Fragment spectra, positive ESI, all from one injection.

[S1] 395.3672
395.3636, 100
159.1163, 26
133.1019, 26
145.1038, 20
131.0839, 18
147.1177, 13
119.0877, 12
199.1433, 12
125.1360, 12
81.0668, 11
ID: By mass alone: 159.1163 C12H15+. Retention 8.9 min.

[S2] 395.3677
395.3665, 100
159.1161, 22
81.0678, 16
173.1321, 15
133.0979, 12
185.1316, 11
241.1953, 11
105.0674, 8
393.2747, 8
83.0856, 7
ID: Best ion formula, uncertain: C29H47+. Retention 8.9 min.

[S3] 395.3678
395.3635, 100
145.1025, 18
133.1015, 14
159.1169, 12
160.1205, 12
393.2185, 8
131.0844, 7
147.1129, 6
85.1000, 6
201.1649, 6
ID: By mass alone: 159.1169 C12H15+, 147.1129 C6H15N2O2+, 133.1015 C10H13+. Retention 8.9 min.

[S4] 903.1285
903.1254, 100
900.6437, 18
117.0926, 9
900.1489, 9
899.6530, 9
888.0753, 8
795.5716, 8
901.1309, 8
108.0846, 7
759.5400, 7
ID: Unassigned. Retention 9.0 min.

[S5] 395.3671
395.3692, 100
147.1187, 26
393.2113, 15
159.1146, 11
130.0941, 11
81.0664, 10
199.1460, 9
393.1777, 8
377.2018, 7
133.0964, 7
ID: By mass alone: 133.0964 C5H13N2O2+. Retention 9.1 min.

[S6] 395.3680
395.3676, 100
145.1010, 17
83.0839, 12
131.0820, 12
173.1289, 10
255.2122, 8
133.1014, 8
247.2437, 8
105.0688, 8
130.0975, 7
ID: Best ion formula, uncertain: C29H47+. Retention 9.1 min.

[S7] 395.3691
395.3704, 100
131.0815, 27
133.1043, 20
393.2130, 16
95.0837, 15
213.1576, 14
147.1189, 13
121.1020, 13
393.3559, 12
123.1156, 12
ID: By mass alone: 131.0815 C5H11N2O2+. Retention 9.3 min.

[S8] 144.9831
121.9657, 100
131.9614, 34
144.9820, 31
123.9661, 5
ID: Likely inorganic or metal-containing ion. Estimated probability 0.80. Retention 9.4 min.

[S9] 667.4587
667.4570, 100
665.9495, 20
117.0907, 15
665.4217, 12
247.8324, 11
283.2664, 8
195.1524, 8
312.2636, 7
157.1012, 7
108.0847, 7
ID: By mass alone: 157.1012 C12H13+, 117.0907 C6H13O2+. Retention 9.5 min.

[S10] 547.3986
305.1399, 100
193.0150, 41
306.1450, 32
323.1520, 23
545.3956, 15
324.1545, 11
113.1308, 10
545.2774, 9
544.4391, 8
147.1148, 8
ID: C33H55O6+; most likely C33H54O6 as [M+H]+. No structure assigned. Retention 9.6 min.

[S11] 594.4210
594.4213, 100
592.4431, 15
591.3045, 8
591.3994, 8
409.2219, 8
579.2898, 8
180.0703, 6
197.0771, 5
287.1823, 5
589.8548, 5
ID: No confident match or formula. Retention 9.7 min.

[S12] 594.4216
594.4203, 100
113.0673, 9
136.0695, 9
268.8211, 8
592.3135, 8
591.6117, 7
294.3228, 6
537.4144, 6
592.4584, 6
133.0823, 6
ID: Best ion formula, uncertain: C30H60NO10+. Retention 9.7 min.

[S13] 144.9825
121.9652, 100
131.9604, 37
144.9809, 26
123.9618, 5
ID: Likely inorganic or metal-containing ion. Estimated probability 0.80. Retention 9.7 min.

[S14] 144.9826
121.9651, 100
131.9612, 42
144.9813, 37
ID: Likely inorganic or metal-containing ion. Estimated probability 0.80. Retention 9.9 min.

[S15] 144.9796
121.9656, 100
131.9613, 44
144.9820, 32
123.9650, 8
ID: Likely inorganic or metal-containing ion. Estimated probability 0.80. Retention 9.9 min.

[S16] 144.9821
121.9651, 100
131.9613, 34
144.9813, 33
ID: Likely inorganic or metal-containing ion. Estimated probability 0.80. Retention 9.9 min.

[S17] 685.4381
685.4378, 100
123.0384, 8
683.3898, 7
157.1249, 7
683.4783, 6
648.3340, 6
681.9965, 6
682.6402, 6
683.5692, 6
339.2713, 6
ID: Best ion formula, uncertain: C42H63NaO4P+. Another ion of the same compound would help confirm this. Retention 10.0 min.

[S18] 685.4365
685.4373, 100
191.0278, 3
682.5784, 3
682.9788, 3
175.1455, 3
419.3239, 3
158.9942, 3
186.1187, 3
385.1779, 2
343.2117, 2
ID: The ion is C42H63NaO4P+. Another ion of the same compound would help confirm this. Retention 10.0 min.

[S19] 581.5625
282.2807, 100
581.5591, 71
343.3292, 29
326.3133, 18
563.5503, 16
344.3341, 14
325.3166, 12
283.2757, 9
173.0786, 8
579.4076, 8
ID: Best ion formula, uncertain: C36H73N2O3+. A better scan would help confirm this. Retention 10.1 min.

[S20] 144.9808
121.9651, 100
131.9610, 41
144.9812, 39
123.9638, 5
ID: Likely inorganic or metal-containing ion. Estimated probability 0.80. Retention 10.1 min.

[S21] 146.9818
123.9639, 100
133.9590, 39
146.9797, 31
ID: Likely inorganic or metal-containing ion. Estimated probability 0.80. Retention 10.2 min.

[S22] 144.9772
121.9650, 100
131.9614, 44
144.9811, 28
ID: Likely inorganic or metal-containing ion. Estimated probability 0.80. Retention 10.3 min.

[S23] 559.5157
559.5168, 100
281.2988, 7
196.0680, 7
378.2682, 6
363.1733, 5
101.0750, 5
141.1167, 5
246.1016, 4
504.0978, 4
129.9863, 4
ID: Best ion formula, uncertain: C34H68N2NaO2+. Another ion of the same compound would help confirm this. Retention 10.3 min.

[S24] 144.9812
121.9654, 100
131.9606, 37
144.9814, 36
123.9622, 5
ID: Likely inorganic or metal-containing ion. Estimated probability 0.80. Retention 10.3 min.

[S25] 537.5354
282.2784, 100 C18H36NO+
537.5312, 60 precursor
283.2829, 25
281.2935, 22 C18H37N2+
390.3097, 11
299.3060, 11 C18H39N2O+
370.9611, 10
345.2571, 8
190.8993, 8
310.3289, 7
ID: C34H69N2O2+; most likely C34H68N2O2 as [M+H]+. No structure assigned. Estimated probability 0.81. Retention 10.3 min.
Ranked candidates for C34H68N2O2 [M+H]+: 0.21 N-[2-(hexadecanoylamino)ethyl]hexadecanamide, CCCCCCCCCCCCCCCC(=O)NCCNC(=O)CCCCCCCCCCCCCCC | 0.04 2-hexyl-N-[2-(2-hexyldecanoylamino)ethyl]decanamide, CCCCCCCCC(CCCCCC)C(=O)NCCNC(=O)C(CCCCCC)CCCCCCCC | 0.75 none of these

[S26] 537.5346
282.2796, 100 C18H36NO+
537.5358, 47 precursor
283.2851, 28
299.3033, 13
281.3035, 13
161.0171, 9
198.1326, 8
281.9277, 7
323.1317, 6
132.9850, 6
ID: Best ion formula, uncertain: C34H69N2O2+. Estimated probability 0.68. Retention 10.4 min.
Ranked candidates for C34H68N2O2 [M+H]+: 0.38 N-[2-(hexadecanoylamino)ethyl]hexadecanamide, CCCCCCCCCCCCCCCC(=O)NCCNC(=O)CCCCCCCCCCCCCCC | 0.07 2-hexyl-N-[2-(2-hexyldecanoylamino)ethyl]decanamide, CCCCCCCCC(CCCCCC)C(=O)NCCNC(=O)C(CCCCCC)CCCCCCCC | 0.55 none of these

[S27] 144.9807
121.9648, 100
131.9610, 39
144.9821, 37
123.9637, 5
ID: Likely inorganic or metal-containing ion. Estimated probability 0.80. Retention 10.4 min.

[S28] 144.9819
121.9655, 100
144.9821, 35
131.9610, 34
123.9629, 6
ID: Likely inorganic or metal-containing ion. Estimated probability 0.80. Retention 10.5 min.
